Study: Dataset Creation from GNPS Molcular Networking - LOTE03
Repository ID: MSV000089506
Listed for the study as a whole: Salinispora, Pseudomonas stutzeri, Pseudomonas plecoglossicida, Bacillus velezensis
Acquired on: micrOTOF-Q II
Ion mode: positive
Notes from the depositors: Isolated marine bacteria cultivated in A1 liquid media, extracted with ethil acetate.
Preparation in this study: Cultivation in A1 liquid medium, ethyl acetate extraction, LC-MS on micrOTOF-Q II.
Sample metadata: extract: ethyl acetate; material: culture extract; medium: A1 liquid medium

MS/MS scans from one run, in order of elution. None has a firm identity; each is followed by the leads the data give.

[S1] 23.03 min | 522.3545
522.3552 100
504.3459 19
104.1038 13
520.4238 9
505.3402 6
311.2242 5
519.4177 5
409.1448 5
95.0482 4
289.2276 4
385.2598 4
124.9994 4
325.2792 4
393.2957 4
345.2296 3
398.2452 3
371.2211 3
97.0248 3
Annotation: Ion formula probably C26H53NO7P+. A better scan would help confirm this.

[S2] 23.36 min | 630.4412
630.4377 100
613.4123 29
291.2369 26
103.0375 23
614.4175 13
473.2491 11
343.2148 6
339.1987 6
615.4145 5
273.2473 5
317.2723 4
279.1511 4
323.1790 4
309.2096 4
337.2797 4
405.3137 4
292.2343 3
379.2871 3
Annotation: Precursor loses NH3 to 613.4123. Small ions: 103.0375 C4H7O3+. Tentative formulas, best first: C34H64NO7S+ (score 0.42, explains 100%).

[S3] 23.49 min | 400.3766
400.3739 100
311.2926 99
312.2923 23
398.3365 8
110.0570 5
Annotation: Tentative formulas, best first: C24H50NO3+ (score 0.28, explains 42%).

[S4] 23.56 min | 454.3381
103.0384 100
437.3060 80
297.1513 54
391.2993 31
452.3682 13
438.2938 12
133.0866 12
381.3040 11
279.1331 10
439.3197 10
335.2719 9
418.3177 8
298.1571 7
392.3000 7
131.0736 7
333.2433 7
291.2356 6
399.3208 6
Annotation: Small ions: 103.0384 C4H7O3+. Tentative formulas, best first: C26H48NO3S+ (score 0.26, explains 84%).

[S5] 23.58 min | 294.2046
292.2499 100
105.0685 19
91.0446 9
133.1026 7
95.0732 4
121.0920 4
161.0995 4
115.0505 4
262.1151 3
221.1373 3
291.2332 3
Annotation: Ion formula probably C17H28NO3+. A better scan would help confirm this. Some main peaks are unassigned, so the spectrum may be mixed.

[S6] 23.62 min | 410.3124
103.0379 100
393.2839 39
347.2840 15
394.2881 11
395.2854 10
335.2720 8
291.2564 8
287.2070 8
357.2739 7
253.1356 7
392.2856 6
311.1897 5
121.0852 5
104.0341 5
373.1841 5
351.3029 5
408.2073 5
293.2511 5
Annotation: Precursor loses NH3 to 393.2839. Small ions: 121.0852 C5H13O3+, 104.0341 C3H6NO3+, 103.0379 C4H7O3+.

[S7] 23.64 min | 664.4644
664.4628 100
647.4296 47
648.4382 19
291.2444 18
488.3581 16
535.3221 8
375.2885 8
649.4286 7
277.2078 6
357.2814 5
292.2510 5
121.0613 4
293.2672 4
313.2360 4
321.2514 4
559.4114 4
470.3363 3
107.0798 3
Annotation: The ion is C34H66NO11+. A better scan would help confirm this.

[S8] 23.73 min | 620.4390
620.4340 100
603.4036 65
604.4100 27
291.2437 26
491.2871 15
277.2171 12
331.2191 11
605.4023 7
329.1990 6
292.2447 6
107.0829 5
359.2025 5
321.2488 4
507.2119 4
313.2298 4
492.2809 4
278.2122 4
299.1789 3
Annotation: Ion formula probably C32H62NO10+. A better scan would help confirm this.
